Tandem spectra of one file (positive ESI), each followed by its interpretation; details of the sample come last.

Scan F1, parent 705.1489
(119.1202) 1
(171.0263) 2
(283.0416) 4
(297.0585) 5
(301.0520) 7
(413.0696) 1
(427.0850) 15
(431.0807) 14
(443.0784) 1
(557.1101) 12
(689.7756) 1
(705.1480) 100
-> No confident formula. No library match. Observed at 7.8 min.

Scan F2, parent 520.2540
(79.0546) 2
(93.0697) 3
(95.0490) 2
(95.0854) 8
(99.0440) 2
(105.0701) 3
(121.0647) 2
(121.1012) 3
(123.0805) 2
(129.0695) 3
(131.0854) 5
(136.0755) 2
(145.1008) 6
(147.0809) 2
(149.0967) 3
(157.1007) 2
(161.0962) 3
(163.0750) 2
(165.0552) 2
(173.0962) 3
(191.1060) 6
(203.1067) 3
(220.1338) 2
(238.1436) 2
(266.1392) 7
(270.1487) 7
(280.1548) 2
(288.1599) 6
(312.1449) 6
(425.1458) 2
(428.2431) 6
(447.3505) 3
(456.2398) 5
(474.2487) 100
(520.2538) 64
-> Small ions: 145.1008 C11H13+, 131.0854 C10H11+, 95.0854 C7H11+. No confident formula. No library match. Observed at 6.5 min.

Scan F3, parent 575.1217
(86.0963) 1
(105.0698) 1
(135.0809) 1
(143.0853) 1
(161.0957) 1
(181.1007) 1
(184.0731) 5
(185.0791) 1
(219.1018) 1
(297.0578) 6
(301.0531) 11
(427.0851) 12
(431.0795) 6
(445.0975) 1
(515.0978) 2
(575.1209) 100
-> Small ions: 143.0853 C11H11+, 105.0698 C8H9+, 86.0963 C5H12N+. No confident formula. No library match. Observed at 6.9 min.

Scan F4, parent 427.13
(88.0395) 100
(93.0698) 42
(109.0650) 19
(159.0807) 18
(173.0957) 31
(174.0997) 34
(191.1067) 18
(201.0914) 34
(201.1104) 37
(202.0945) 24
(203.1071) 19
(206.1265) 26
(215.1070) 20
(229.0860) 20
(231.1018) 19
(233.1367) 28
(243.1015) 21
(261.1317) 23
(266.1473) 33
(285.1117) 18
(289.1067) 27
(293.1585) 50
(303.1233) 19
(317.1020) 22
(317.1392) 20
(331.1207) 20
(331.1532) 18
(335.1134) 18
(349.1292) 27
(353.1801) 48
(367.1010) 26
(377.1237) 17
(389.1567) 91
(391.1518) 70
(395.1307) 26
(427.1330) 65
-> Small ions: 109.0650 C7H9O+, 93.0698 C7H9+, 88.0395 C3H6NO2+. No confident formula. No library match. Observed at 6.5 min.

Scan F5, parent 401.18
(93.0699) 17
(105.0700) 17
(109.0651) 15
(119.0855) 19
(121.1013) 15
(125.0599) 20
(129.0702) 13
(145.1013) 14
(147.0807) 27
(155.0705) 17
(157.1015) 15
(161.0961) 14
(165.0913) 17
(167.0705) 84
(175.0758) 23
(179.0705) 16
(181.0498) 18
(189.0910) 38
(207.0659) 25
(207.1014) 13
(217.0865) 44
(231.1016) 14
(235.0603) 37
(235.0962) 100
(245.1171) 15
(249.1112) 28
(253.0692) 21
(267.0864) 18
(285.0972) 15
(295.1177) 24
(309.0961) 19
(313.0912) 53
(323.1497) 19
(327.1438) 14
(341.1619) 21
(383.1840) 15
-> Small ions: 157.1015 C12H13+, 155.0705 C8H11O3+, 145.1013 C11H13+, 129.0702 C10H9+, 125.0599 C7H9O2+, 121.1013 C9H13+, 119.0855 C9H11+, 109.0651 C7H9O+, 105.0700 C8H9+, 93.0699 C7H9+. No confident formula. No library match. Observed at 7.6 min.

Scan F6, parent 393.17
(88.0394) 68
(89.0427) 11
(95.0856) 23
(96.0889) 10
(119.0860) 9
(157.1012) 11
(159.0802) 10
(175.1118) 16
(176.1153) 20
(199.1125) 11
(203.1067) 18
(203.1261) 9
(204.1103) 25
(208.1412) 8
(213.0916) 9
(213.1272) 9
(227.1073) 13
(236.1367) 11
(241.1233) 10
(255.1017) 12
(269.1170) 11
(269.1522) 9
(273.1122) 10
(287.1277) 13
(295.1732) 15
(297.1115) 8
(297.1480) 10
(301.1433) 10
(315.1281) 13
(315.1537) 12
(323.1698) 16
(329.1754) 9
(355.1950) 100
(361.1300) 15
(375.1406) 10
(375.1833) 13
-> Small ions: 157.1012 C12H13+, 119.0860 C9H11+, 95.0856 C7H11+, 88.0394 C3H6NO2+. No confident formula. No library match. Observed at 6.5 min.

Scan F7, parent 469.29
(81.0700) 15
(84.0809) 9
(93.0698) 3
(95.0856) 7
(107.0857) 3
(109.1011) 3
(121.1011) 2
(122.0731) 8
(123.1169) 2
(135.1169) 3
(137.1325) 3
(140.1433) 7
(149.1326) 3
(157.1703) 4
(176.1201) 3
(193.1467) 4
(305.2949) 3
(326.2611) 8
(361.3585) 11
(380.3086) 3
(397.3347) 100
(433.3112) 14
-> Small ions: 140.1433 C9H18N+, 95.0856 C7H11+, 84.0809 C5H10N+, 81.0700 C6H9+. No confident formula. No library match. Observed at 8.8 min.

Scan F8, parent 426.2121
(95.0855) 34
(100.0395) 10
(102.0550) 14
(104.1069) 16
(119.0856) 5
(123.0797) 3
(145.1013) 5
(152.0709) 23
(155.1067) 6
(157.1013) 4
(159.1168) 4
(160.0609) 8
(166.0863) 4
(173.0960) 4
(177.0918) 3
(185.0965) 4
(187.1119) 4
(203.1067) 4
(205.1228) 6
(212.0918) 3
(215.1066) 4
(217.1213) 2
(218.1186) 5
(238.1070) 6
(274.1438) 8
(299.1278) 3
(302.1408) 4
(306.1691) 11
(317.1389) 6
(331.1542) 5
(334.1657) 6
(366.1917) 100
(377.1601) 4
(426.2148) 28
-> Small ions: 155.1067 C9H15O2+, 152.0709 C8H10NO2+, 119.0856 C9H11+, 104.1069 C5H14NO+, 102.0550 C4H8NO2+, 100.0395 C4H6NO2+, 95.0855 C7H11+. Often a marker: 104.1069 (choline); isomers are possible. No confident formula. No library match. Observed at 9.0 min.

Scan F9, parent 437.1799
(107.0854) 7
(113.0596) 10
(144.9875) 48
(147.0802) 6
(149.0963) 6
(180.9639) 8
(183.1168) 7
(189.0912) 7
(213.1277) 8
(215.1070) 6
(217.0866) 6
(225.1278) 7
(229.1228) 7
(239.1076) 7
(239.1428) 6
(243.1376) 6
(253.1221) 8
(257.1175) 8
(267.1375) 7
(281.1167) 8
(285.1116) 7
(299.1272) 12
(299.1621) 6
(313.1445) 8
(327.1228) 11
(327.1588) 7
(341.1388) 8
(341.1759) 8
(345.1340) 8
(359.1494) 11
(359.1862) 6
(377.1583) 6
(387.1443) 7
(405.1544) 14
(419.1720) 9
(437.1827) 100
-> Small ions: 149.0963 C10H13O+, 113.0596 C6H9O2+, 107.0854 C8H11+. No confident formula. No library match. Observed at 7.7 min.

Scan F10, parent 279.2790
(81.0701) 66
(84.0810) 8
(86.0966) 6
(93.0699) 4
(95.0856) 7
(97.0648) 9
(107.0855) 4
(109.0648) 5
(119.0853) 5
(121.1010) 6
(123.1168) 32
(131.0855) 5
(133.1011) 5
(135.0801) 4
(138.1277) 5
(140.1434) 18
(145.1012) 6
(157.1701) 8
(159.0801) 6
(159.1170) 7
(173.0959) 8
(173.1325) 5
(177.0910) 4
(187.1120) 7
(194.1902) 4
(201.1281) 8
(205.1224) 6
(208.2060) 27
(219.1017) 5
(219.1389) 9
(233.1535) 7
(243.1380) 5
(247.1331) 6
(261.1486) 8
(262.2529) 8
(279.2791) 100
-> Small ions: 157.1701 C9H21N2+, 140.1434 C9H18N+, 138.1277 C9H16N+, 123.1168 C9H15+, 121.1010 C9H13+, 107.0855 C8H11+, 95.0856 C7H11+, 93.0699 C7H9+, 86.0966 C5H12N+, 84.0810 C5H10N+, 81.0701 C6H9+. No confident formula. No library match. Observed at 8.2 min.

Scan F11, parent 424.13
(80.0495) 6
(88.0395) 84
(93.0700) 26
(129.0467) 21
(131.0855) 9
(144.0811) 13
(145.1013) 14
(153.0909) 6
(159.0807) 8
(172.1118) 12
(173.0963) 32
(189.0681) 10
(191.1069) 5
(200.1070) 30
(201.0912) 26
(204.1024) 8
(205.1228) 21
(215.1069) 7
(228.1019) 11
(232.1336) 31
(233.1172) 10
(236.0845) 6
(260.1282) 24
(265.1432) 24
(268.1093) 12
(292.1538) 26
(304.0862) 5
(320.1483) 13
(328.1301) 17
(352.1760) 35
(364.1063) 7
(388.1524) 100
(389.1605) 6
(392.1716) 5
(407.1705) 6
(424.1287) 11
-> Small ions: 172.1118 C12H14N+, 145.1013 C11H13+, 144.0811 C10H10N+, 131.0855 C10H11+, 93.0700 C7H9+, 88.0395 C3H6NO2+, 80.0495 C5H6N+. No confident formula. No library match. Observed at 6.7 min.

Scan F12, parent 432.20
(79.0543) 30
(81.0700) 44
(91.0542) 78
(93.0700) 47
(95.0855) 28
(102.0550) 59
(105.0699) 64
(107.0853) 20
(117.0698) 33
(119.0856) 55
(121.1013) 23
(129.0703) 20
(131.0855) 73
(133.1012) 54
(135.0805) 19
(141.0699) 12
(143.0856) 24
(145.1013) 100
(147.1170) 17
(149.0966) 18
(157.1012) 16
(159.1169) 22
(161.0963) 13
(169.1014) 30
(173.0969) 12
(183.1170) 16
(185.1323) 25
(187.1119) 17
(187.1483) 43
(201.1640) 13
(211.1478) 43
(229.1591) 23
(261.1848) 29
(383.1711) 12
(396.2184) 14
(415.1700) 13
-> Small ions: 169.1014 C13H13+, 159.1169 C12H15+, 157.1012 C12H13+, 149.0966 C10H13O+, 147.1170 C11H15+, 145.1013 C11H13+, 143.0856 C11H11+, 141.0699 C11H9+, 135.0805 C9H11O+, 133.1012 C10H13+, 131.0855 C10H11+, 129.0703 C10H9+, 121.1013 C9H13+, 119.0856 C9H11+, 117.0698 C9H9+, 107.0853 C8H11+, 105.0699 C8H9+, 102.0550 C4H8NO2+, 95.0855 C7H11+, 93.0700 C7H9+, 91.0542 C7H7+, 81.0700 C6H9+, 79.0543 C6H7+. Often a marker: 91.0542 (benzyl or tropylium); isomers are possible. No confident formula. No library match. Observed at 9.2 min.

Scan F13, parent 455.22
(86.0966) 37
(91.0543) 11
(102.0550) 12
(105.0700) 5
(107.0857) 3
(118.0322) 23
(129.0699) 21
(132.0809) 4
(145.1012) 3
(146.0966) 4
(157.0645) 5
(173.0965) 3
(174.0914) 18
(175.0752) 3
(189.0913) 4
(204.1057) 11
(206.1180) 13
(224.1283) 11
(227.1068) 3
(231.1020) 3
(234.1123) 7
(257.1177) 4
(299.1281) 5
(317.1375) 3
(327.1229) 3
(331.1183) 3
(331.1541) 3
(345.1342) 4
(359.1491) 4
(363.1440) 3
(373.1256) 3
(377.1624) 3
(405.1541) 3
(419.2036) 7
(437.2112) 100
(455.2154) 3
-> Small ions: 129.0699 C10H9+, 105.0700 C8H9+, 102.0550 C4H8NO2+, 91.0543 C7H7+, 86.0966 C5H12N+. Often a marker: 86.0966 (leucine or isoleucine immonium); isomers are possible. No confident formula. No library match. Observed at 6.7 min.

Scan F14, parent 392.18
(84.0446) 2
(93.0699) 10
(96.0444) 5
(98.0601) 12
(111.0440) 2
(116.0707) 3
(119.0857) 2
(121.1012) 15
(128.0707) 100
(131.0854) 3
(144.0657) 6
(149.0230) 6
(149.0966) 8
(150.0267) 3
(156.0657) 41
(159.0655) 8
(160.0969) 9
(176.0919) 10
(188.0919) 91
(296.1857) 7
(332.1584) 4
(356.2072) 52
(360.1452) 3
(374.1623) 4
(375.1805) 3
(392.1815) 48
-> Small ions: 160.0969 C7H14NO3+, 156.0657 C7H10NO3+, 149.0966 C10H13O+, 144.0657 C6H10NO3+, 128.0707 C6H10NO2+, 121.1012 C9H13+, 98.0601 C5H8NO+, 96.0444 C5H6NO+, 93.0699 C7H9+. No confident formula. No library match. Observed at 6.7 min.

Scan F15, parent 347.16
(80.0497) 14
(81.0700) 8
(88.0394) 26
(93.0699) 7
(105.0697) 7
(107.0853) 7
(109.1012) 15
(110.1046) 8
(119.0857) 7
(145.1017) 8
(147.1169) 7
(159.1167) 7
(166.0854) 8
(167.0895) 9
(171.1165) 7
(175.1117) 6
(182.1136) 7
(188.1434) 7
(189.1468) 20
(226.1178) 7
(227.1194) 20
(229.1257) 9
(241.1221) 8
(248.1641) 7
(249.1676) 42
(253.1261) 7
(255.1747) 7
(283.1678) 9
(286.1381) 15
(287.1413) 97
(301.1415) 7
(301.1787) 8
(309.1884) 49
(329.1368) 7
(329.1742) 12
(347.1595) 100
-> Small ions: 171.1165 C13H15+, 159.1167 C12H15+, 147.1169 C11H15+, 145.1017 C11H13+, 119.0857 C9H11+, 109.1012 C8H13+, 107.0853 C8H11+, 105.0697 C8H9+, 93.0699 C7H9+, 88.0394 C3H6NO2+, 81.0700 C6H9+, 80.0497 C5H6N+. No confident formula. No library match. Observed at 6.9 min.

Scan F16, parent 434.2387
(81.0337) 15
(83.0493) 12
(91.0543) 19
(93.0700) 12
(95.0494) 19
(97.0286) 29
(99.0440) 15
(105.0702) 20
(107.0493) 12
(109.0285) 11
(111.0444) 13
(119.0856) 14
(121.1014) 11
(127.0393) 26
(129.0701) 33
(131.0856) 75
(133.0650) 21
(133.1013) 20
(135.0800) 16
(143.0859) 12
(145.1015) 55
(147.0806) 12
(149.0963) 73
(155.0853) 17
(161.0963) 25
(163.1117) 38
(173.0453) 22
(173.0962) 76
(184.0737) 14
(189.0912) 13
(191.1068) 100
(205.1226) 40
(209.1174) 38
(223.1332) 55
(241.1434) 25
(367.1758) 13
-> Small ions: 163.1117 C11H15O+, 155.0853 C12H11+, 149.0963 C10H13O+, 145.1015 C11H13+, 143.0859 C11H11+, 133.1013 C10H13+, 131.0856 C10H11+, 129.0701 C10H9+, 127.0393 C6H7O3+, 121.1014 C9H13+, 119.0856 C9H11+, 111.0444 C6H7O2+, 109.0285 C6H5O2+, 107.0493 C7H7O+, 105.0702 C8H9+, 99.0440 C5H7O2+, 97.0286 C5H5O2+, 95.0494 C6H7O+, 93.0700 C7H9+, 91.0543 C7H7+, 83.0493 C5H7O+, 81.0337 C5H5O+. Often a marker: 91.0543 (benzyl or tropylium); isomers are possible. No confident formula. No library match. Observed at 6.6 min.

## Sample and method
Source given for the study: environmental samples
Acquired on: Q Exactive
Run details: latitude and longitude as deposited: 34.85 N, 121.56 W; method: C18 reverse phase, positive ESI, Q Exactive; material: seawater dissolved organic matter; extract: PPL solid-phase extraction, methanol elution
Study: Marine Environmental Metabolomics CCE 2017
